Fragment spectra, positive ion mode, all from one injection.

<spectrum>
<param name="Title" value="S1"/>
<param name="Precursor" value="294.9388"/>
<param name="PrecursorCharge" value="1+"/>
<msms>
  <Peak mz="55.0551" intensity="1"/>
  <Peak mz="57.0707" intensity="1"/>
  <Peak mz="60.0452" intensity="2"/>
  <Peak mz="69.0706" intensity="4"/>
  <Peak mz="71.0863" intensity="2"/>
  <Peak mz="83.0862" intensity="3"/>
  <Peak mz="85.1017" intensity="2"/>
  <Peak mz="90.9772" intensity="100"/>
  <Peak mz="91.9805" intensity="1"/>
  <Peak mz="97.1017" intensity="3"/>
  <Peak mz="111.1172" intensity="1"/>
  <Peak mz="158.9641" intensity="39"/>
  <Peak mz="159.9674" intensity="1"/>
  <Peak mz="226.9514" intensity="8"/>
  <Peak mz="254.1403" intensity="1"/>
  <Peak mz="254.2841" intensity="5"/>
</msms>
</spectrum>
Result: Reads as inorganic or metal-containing ion. (p = 0.80). Retention 8.2 min.

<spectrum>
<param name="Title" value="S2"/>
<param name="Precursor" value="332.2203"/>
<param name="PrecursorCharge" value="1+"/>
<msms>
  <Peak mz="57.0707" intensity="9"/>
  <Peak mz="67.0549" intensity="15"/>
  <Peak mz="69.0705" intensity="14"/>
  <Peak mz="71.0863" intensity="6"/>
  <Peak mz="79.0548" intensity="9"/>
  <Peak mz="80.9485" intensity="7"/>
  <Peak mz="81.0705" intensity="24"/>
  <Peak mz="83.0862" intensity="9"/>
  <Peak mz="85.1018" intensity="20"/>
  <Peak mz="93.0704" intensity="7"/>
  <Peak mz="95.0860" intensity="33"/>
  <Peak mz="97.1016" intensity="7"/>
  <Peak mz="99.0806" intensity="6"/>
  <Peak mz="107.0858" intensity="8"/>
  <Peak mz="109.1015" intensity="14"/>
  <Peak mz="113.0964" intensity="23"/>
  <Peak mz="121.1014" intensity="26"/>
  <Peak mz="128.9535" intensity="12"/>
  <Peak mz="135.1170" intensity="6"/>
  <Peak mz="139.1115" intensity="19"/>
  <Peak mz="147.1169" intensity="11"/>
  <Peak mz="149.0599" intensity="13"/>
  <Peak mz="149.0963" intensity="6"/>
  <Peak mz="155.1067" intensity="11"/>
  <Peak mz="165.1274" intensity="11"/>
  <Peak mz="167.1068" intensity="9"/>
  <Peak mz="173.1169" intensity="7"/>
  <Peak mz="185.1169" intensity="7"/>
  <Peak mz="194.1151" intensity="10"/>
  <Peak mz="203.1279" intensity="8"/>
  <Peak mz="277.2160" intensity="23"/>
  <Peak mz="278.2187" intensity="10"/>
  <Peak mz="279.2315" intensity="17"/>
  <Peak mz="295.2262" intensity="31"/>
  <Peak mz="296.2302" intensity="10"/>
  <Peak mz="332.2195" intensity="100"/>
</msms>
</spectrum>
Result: Tentative composition C18H31NNaO3+. This scan alone may not settle the call. (p = 0.73). Retention 4.4 min.
Fragment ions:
57.0707 C4H9+
67.0549 C5H7+
69.0705 C5H9+
71.0863 C5H11+
79.0548 C6H7+
81.0705 C6H9+
83.0862 C6H11+
85.1018 C6H13+
93.0704 C7H9+
95.0860 C7H11+
97.1016 C7H13+
99.0806 C6H11O+
107.0858 C8H11+
109.1015 C8H13+
113.0964 C7H13O+
121.1014 C9H13+
135.1170 C10H15+ (C8H16NNaO3 lost)
139.1115 C9H15O+ (C9H16NNaO2 lost)
147.1169 C11H15+ (C7H16NNaO3 lost)
149.0599 C9H9O2+ (C9H22NNaO lost)
149.0963 C10H13O+ (C8H18NNaO2 lost)
155.1067 C9H15O2+ (C9H16NNaO lost)
165.1274 C11H17O+ (C7H14NNaO2 lost)
167.1068 C10H15O2+ (C8H16NNaO lost)
173.1169 C9H17O3+ (C9H14NNa lost)
185.1169 C10H17O3+ (C8H14NNa lost)
194.1151 C9H17NNaO2+ (C9H14O lost)
277.2160 C18H29O2+ (H2NNaO lost)
279.2315 C18H31O2+ (NNaO lost)
332.2195 precursor

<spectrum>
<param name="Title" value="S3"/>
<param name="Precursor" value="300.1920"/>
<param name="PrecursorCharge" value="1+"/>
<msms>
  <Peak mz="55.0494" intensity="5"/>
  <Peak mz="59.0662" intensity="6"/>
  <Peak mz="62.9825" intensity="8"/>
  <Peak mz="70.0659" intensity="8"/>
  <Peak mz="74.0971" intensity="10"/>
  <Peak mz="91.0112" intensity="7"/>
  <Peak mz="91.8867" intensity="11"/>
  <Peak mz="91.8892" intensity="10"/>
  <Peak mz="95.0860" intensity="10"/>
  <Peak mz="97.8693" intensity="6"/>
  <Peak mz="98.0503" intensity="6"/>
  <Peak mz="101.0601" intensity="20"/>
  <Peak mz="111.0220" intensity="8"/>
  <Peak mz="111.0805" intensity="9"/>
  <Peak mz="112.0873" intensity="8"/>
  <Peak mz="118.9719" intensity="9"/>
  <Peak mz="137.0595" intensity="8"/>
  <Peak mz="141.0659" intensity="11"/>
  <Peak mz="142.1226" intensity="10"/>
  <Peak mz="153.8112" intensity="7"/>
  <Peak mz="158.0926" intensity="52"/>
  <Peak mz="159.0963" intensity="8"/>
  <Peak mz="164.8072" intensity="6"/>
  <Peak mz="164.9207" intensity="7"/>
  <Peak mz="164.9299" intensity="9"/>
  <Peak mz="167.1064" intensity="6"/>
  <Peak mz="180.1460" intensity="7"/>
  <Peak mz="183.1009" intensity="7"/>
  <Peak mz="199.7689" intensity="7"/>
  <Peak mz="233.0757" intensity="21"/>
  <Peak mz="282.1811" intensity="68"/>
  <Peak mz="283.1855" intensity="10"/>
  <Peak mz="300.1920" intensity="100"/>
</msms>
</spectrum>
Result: C14H26N3O4+; most likely C14H25N3O4 as [M+H]+. No structure assigned. This scan alone may not settle the call. (p = 0.77). Retention 3.1 min.
Fragment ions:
70.0659 C4H8N+
74.0971 C4H12N+
95.0860 C7H11+
101.0601 C5H9O2+ (C9H17N3O2 lost)
111.0805 C7H11O+ (C7H15N3O3 lost)
112.0873 C5H10N3+ (C9H16O4 lost)
137.0595 C8H9O2+ (C6H17N3O2 lost)
141.0659 C6H9N2O2+ (C8H17NO2 lost)
142.1226 C8H16NO+ (C6H10N2O3 lost)
158.0926 C6H12N3O2+ (C8H14O2 lost)
167.1064 C10H15O2+ (C4H11N3O2 lost)
183.1009 C8H13N3O2+•
282.1811 C14H24N3O3+ (H2O lost)
300.1920 precursor

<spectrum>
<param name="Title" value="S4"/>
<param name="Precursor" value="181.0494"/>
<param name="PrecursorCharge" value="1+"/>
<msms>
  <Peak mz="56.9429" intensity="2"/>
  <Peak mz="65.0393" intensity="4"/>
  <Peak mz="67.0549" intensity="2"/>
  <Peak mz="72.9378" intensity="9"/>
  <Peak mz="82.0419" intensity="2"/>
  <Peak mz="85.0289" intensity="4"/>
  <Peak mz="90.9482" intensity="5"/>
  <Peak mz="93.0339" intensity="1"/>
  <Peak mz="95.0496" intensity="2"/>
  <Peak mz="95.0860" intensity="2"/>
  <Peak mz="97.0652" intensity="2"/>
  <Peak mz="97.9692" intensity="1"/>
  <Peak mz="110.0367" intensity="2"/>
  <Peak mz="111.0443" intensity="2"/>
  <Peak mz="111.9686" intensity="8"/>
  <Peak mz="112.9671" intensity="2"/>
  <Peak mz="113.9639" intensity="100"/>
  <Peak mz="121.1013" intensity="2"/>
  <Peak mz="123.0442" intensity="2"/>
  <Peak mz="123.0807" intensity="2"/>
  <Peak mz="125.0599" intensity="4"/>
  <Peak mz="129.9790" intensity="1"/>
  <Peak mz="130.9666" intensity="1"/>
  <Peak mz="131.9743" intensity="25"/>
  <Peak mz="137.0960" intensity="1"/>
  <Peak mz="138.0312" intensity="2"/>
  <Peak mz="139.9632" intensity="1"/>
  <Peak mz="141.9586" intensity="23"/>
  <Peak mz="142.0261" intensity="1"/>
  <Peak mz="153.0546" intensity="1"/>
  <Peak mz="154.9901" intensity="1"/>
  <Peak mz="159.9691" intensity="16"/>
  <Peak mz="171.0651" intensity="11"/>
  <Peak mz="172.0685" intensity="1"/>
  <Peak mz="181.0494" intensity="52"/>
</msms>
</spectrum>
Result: Ion formula C9H9O4+; adduct and structure open. Possibly formed in the source. Much of the strong signal is not assigned to this ion. Retention 2.8 min.

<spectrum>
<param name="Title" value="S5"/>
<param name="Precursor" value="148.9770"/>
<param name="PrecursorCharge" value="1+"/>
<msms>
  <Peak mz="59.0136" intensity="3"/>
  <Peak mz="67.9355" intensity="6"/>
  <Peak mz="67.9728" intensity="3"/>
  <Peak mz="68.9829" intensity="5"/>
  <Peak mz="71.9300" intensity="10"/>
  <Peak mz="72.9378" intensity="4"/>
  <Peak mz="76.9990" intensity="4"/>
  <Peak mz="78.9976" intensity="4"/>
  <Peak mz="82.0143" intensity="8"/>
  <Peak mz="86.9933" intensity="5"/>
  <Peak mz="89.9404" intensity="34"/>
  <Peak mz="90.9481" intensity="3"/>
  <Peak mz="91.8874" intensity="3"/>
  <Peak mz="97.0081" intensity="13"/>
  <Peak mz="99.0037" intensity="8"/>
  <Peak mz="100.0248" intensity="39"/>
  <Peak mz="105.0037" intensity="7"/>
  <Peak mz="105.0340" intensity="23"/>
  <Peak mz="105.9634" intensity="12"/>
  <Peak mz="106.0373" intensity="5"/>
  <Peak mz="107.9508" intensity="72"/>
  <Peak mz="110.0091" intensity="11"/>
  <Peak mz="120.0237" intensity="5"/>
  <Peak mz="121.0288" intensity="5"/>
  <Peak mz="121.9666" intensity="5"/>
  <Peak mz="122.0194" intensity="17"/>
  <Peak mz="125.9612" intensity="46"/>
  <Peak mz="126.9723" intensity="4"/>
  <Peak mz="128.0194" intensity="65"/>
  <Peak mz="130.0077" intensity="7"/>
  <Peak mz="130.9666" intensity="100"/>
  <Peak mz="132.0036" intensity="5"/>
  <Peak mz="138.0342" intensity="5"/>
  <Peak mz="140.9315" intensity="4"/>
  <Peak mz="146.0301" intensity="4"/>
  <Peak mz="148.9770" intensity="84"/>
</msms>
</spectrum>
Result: Reads as inorganic or metal-containing ion. (p = 0.80). Retention 9.8 min.

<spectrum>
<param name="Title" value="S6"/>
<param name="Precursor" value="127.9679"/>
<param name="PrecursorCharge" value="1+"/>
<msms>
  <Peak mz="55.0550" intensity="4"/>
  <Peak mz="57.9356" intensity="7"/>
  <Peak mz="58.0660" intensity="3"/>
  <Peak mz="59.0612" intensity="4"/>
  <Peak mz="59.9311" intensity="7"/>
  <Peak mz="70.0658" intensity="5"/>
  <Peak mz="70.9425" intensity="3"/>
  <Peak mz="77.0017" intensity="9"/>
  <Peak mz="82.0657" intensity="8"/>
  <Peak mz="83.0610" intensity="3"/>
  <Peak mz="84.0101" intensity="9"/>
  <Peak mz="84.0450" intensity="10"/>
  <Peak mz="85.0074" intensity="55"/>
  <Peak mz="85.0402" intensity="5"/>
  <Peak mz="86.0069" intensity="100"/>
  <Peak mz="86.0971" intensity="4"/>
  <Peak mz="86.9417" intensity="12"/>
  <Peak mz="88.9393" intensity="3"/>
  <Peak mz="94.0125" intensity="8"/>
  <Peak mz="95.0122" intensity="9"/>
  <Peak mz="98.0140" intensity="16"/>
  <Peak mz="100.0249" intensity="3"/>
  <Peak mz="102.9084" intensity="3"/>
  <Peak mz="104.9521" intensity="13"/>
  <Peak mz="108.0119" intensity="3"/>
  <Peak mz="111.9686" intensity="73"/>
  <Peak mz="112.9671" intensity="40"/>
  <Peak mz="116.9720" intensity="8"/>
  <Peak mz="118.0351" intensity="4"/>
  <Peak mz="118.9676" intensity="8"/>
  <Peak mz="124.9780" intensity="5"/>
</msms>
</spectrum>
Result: No confident match or formula. Retention 8.3 min.

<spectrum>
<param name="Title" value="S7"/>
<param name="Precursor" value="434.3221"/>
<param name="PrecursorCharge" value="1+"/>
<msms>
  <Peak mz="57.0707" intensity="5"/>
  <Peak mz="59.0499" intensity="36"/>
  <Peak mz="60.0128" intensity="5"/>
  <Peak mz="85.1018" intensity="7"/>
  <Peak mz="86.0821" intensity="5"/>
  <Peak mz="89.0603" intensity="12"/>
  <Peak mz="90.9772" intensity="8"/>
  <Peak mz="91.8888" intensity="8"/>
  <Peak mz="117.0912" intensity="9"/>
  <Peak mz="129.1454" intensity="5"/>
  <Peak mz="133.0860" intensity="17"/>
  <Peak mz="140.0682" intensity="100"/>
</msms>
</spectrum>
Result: Fragments with one fitting formula: 133.0860 C6H13O3+, 117.0912 C6H13O2+, 89.0603 C4H9O2+. Commonly read as 133.0860 (polyethylene glycol unit), though other structures fit. Retention 5.4 min.

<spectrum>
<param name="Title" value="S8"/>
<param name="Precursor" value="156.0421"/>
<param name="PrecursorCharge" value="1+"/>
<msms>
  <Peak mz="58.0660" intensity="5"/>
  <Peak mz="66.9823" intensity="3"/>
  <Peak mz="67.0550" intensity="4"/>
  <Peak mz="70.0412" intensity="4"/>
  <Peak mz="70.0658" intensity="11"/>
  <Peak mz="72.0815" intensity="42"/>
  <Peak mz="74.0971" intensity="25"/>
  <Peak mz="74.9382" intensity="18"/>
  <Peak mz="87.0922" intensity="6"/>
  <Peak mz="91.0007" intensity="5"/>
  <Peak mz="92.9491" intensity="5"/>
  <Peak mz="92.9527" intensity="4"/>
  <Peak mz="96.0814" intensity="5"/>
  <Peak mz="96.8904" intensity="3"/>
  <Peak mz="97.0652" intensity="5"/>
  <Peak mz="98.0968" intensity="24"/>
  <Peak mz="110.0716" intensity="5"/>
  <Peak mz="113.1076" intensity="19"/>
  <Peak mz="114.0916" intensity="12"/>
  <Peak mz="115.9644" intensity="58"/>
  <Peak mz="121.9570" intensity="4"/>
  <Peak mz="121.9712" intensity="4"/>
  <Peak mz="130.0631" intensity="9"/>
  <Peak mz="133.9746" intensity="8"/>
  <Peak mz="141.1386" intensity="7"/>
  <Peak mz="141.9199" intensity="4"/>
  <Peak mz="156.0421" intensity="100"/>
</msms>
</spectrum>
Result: Reads as inorganic or metal-containing ion. This scan alone may not settle the call. (p = 0.78). Retention 8.3 min.

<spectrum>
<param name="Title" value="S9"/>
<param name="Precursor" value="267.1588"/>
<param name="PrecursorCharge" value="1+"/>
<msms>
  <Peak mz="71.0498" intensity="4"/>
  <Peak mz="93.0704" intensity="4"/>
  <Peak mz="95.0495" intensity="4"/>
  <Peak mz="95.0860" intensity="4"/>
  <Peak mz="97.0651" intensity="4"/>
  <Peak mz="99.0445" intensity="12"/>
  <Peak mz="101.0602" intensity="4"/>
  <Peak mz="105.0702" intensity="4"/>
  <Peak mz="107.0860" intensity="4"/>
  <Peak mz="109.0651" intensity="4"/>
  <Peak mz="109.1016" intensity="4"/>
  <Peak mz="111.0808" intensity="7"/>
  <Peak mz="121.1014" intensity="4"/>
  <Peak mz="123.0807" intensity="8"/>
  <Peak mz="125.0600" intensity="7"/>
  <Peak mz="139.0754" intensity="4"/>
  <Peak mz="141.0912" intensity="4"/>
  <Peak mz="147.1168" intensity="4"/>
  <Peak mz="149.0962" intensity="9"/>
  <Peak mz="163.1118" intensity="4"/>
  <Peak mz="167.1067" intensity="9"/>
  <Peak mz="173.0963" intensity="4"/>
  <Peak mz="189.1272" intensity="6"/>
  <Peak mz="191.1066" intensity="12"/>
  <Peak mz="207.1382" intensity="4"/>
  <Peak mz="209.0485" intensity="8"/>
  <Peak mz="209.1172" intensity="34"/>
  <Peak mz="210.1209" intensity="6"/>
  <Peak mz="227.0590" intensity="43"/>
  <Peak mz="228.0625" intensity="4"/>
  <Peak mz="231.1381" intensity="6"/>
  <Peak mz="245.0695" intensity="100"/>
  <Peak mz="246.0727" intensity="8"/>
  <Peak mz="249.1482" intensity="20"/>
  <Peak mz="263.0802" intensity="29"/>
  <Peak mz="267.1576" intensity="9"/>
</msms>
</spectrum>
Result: Ion formula C15H23O4+; adduct and structure open. Much of the strong signal is not assigned to this ion. Retention 3.0 min.

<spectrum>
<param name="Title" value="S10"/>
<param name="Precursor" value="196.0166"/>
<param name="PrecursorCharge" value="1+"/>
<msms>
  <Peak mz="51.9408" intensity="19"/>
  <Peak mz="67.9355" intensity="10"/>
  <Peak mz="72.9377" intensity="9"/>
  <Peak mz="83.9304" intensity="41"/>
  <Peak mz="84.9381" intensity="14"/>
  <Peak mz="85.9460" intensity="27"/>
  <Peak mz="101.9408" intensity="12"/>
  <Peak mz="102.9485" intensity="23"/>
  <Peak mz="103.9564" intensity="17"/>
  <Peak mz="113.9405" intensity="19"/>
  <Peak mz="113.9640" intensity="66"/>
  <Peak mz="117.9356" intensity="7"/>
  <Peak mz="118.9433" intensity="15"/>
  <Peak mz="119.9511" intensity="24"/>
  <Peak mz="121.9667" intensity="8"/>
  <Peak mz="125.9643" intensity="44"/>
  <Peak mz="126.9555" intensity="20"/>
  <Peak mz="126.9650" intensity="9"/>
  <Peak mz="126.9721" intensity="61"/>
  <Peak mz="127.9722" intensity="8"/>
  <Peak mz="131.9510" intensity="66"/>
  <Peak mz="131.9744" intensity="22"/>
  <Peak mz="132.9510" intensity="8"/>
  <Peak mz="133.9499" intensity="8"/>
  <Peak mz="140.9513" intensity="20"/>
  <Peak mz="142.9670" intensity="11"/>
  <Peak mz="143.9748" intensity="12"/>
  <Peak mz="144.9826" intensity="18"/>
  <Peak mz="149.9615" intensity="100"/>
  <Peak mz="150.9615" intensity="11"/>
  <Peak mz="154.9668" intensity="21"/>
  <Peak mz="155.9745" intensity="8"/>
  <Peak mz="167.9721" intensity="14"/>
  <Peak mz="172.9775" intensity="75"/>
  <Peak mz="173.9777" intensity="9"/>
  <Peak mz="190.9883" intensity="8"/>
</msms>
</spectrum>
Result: Reads as inorganic or metal-containing ion. (p = 0.80). Retention 8.5 min.

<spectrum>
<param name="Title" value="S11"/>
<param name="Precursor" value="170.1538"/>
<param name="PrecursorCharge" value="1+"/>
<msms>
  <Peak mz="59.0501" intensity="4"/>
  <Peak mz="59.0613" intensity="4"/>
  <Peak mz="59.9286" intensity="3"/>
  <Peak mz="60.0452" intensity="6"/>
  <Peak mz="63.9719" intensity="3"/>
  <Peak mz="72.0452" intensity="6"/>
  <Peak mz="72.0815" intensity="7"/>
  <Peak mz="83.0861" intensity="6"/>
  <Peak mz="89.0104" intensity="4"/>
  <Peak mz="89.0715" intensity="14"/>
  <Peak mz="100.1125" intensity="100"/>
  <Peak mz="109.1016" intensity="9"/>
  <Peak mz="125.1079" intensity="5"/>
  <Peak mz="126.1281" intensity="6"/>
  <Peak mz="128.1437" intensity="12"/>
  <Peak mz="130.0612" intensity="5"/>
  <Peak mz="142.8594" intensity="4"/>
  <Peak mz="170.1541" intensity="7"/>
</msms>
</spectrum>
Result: C10H20NO+; most likely C10H19NO as [M+H]+. No structure assigned. (p = 0.84). Retention 8.2 min.
Fragment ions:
60.0452 C2H6NO+ (C8H14 lost)
72.0452 C3H6NO+ (C7H14 lost)
72.0815 C4H10N+ (C6H10O lost)
83.0861 C6H11+ (C4H9NO lost)
100.1125 C6H14N+ (C4H6O lost)
109.1016 C8H13+ (C2H7NO lost)
126.1281 C8H16N+ (C2H4O lost)
128.1437 C8H18N+ (C2H2O lost)
170.1541 precursor

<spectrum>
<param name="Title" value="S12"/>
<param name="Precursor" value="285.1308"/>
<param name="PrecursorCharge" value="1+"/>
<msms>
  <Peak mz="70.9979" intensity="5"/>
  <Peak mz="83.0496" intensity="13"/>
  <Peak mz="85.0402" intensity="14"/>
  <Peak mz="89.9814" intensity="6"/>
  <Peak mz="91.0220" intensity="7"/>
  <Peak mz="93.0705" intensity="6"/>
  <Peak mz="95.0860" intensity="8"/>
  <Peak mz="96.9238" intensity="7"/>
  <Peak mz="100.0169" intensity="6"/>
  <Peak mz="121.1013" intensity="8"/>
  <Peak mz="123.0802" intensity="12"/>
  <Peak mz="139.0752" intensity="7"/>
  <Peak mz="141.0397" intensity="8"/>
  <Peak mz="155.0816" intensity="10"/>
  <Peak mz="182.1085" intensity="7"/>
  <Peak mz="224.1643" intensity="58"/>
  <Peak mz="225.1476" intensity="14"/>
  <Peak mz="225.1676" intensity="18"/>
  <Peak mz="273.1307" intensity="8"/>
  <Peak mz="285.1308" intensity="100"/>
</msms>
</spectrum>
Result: Ion formula C12H22NaO6+; adduct and structure open. This ion alone may not settle the call. Retention 3.0 min.

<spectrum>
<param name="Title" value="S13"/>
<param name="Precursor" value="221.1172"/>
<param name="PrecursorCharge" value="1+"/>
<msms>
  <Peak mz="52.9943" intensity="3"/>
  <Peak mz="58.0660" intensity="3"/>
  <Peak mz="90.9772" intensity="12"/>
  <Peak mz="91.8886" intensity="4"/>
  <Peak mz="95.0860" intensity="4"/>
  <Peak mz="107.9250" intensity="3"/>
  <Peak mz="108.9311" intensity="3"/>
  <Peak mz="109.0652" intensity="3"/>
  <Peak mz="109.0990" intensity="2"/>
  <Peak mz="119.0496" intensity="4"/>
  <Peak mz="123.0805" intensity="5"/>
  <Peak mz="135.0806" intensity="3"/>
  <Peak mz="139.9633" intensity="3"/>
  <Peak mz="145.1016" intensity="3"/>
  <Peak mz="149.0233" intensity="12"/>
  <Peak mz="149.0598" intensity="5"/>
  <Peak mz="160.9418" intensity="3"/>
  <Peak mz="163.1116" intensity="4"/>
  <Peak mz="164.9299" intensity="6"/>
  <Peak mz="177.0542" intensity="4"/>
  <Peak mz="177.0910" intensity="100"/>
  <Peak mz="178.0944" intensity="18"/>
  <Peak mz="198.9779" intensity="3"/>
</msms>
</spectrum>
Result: C13H17O3+; most likely C13H16O3 as [M+H]+. No structure assigned. (p = 0.70). Retention 3.0 min.
Fragment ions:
119.0496 C8H7O+ (C5H10O2 lost)
123.0805 C8H11O+ (C5H6O2 lost)
149.0233 C8H5O3+ (C5H12 lost)
149.0598 C9H9O2+ (C4H8O lost)
163.1116 C11H15O+ (C2H2O2 lost)
177.0910 C11H13O2+ (C2H4O lost)

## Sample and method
Species: Homo sapiens
MS platform: Q Exactive
Study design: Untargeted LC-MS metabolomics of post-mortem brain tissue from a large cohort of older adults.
Material: brain tissue
Study: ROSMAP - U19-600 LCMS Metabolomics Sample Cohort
Tags: brain
Accession: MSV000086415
